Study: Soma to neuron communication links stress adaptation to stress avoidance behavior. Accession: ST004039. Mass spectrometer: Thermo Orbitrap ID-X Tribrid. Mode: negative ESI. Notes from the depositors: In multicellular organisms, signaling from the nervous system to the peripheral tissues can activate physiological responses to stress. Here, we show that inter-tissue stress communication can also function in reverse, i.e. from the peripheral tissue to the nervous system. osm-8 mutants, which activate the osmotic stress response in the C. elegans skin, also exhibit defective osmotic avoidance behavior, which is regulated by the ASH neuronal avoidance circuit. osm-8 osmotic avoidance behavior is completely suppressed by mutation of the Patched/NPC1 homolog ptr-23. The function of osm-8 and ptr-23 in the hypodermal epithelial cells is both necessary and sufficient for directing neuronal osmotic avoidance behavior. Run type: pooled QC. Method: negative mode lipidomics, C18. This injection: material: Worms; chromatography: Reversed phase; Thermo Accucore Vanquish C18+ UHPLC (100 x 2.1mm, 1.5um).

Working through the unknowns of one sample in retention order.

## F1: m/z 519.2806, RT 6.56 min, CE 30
[59.0139, 1.00] = C2H3O2-
[64.9151, 0.33]
[88.9709, 0.38]
[99.0452, 0.59] = C5H7O2-
[113.0606, 0.69] = C6H9O2-
[124.0738, 0.35]
Best ion formula, uncertain: C25H43O11-. This ion alone may not settle the call. (p = 0.68)

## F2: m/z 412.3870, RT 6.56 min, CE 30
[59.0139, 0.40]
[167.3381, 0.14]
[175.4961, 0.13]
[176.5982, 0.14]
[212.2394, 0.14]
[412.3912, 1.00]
Best ion formula, uncertain: C26H51O3-. The selected precursor is its M+1 isotope peak. The spectrum may be mixed.

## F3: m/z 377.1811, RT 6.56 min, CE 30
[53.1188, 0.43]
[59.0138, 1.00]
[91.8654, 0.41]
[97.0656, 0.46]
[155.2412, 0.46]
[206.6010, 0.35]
Best ion formula, uncertain: C17H29O9-. Some main peaks are unassigned, so the spectrum may be mixed. The spectrum may be mixed.

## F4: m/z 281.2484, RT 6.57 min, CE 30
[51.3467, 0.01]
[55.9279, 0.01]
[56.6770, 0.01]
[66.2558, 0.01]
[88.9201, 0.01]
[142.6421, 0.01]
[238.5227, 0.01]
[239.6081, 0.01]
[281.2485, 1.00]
Ion formula C18H33O2-; adduct and structure open. A better scan would help confirm this.

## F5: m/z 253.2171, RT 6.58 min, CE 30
[80.1158, 0.09]
[86.8674, 0.09]
[209.1547, 0.79] = C13H21O2-
[253.2167, 1.00] = C16H29O2- precursor
C16H29O2-; most likely C16H30O2 as [M-H]-. No structure assigned. (p = 0.82) The spectrum may be mixed.

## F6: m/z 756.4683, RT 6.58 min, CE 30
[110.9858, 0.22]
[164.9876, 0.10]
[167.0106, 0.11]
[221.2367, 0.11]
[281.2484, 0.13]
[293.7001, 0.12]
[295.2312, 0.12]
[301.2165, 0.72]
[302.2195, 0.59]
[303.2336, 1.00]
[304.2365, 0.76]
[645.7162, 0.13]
C44H68O8P-; most likely C44H69O8P as [M-H]-. No structure assigned. Likely class: Glycerophospholipids. The selected precursor is its M+1 isotope peak. (p = 0.93)

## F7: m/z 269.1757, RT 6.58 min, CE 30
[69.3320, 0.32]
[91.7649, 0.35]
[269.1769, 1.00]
Best ion formula, uncertain: C15H25O4-. A better scan would help confirm this. The spectrum may be mixed.

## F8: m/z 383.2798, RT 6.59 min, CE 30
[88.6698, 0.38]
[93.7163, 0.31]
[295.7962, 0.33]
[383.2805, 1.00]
Best ion formula, uncertain: C22H39O5-. A better scan would help confirm this. Some main peaks are unassigned, so the spectrum may be mixed. The spectrum may be mixed.

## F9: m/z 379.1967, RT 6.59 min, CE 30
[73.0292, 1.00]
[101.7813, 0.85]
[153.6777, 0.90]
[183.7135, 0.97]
Ion formula C17H31O9-; adduct and structure open. This ion alone may not settle the call. Some main peaks are unassigned, so the spectrum may be mixed.

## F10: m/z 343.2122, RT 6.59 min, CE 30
[58.6898, 0.23]
[59.0138, 1.00] = C2H3O2-
[87.0090, 0.32] = C3H3O3-
[116.7263, 0.25]
Ion formula C18H31O6-; adduct and structure open. (p = 0.98) The spectrum may be mixed.

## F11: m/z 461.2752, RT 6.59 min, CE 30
[57.0348, 0.11] = C3H5O-
[59.0138, 1.00] = C2H3O2-
[59.0173, 0.16]
[65.0414, 0.12]
[97.0666, 0.20] = C6H9O-
[113.0609, 0.18] = C6H9O2-
[145.0505, 0.14] = C6H9O4-
[214.1862, 0.16]
[268.0033, 0.14]
[315.7717, 0.15]
[356.3632, 0.12]
Best ion formula, uncertain: C23H41O9-. This ion alone may not settle the call. (p = 0.62) The spectrum may be mixed.

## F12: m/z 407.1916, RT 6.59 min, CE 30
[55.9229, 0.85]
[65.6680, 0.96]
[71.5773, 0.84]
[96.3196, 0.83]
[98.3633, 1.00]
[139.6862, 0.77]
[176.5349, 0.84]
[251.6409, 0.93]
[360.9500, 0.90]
Best ion formula, uncertain: C18H31O10-. A better scan would help confirm this. Some main peaks are unassigned, so the spectrum may be mixed.

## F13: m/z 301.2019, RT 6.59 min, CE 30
[59.0139, 1.00] = C2H3O2-
[60.9463, 0.25]
[87.0087, 0.57] = C3H3O3-
[89.0023, 0.26]
[113.0599, 0.28] = C6H9O2-
[187.0549, 0.26]
[266.9264, 0.24]
[301.2044, 0.38] = C16H29O5- precursor
Ion formula C16H29O5-; adduct and structure open. A better scan would help confirm this. (p = 0.95) The spectrum may be mixed.

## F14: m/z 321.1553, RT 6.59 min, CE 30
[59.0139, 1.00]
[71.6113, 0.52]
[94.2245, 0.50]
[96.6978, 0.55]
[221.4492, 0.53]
Ion formula C14H25O8-; adduct and structure open. A better scan would help confirm this. Some main peaks are unassigned, so the spectrum may be mixed.

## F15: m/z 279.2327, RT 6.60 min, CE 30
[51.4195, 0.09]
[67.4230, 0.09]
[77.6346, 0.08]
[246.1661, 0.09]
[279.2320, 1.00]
Ion formula C18H31O2-; adduct and structure open. Possibly formed in the source.

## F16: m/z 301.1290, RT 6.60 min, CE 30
[59.0137, 1.00] = C2H3O2-
[87.0085, 0.38] = C3H3O3-
[99.0456, 0.25] = C5H7O2-
[120.1384, 0.20]
[123.1182, 0.20] = C9H15-
[277.8752, 0.20]
[301.1291, 0.32] = C14H21O7- precursor
Best ion formula, uncertain: C14H21O7-. (p = 0.87) The spectrum may be mixed.

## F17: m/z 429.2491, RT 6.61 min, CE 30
[59.0139, 1.00] = C2H3O2-
[87.0088, 0.23] = C3H3O3-
[344.9748, 0.20]
[429.2508, 0.33] = C22H37O8- precursor
Best ion formula, uncertain: C22H37O8-. (p = 0.90) The spectrum may be mixed.

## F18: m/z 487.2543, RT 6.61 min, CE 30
[59.0139, 1.00] = C2H3O2-
[59.0239, 0.32]
[197.7954, 0.34]
[309.3462, 0.31]
Ion formula C24H39O10-; adduct and structure open. A better scan would help confirm this. (p = 0.92) The spectrum may be mixed.

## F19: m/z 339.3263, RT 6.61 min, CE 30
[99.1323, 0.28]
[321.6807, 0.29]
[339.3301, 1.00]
Best ion formula, uncertain: C22H43O2-. A better scan would help confirm this. The spectrum may be mixed.
